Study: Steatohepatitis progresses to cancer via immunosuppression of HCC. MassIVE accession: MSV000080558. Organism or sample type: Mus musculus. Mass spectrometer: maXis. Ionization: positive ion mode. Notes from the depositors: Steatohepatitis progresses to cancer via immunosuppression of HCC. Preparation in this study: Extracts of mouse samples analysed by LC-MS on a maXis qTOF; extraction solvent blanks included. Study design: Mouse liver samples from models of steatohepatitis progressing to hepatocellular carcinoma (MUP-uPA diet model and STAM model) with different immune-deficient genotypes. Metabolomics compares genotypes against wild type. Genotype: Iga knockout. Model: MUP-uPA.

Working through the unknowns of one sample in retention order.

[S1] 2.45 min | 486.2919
84.0407 / 13%
86.0931 / 11%
157.0975 / 19% [C7H13N2O2+]
157.1315 / 10%
159.0974 / 9%
169.1328 / 10% [C9H17N2O+]
215.1362 / 96%
216.1403 / 20%
227.1004 / 8%
272.1542 / 10%
284.1603 / 11% [C13H22N3O4+]
302.1691 / 18% [C13H24N3O5+]
484.2661 / 11%
486.2906 / 100% [C22H40N5O7+ precursor]
Assignment: Ion C22H40N5O7+, likely [M+H]+ of C22H39N5O7; structure open. Likely class: Polypeptides. This scan alone may not settle the call.
Possible structures for C22H39N5O7 [M+H]+ (probability): CC(C)CC(N)C(=O)NC(C)C(=O)NC(CO)C(=O)N1CCCC1C(=O)NC(C(=O)O)C(C)C (in silico), p=8% | CC(C)CC(NC(=O)C(C)N)C(=O)NC(CO)C(=O)N1CCCC1C(=O)NC(C(=O)O)C(C)C (in silico), p=3% | not listed, p=89%

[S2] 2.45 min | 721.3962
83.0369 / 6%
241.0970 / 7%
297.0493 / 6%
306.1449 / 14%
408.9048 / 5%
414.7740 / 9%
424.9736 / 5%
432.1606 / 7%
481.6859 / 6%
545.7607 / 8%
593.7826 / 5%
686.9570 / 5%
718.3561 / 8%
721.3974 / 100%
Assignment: Tentative composition C43H53N4O6+.

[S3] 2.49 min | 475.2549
116.0678 / 37%
136.0743 / 79% [C6H8N4+•]
169.1319 / 39%
187.1062 / 26% [C8H15N2O3+]
197.1245 / 30% [C5H17N4O4+]
201.1217 / 20%
243.1358 / 22% [C14H17N3O+•]
247.1042 / 27% [C8H15N4O5+]
261.1208 / 23%
338.1634 / 19% [C14H28NO6S+]
358.1744 / 50%
360.1902 / 43% [C19H26N3O4+]
473.2448 / 64%
475.2546 / 100% [C21H39N4O6S+ precursor]
Assignment: Tentative composition C21H39N4O6S+. This scan alone may not settle the call.
Possible structures for C21H38N4O6S [M+H]+ (probability): CC(C)CC(NC(=O)C(N)CCS(C)=O)C(=O)NC(C(=O)N1CCCC1C(=O)O)C(C)C (in silico), p=11% | not listed, p=89%
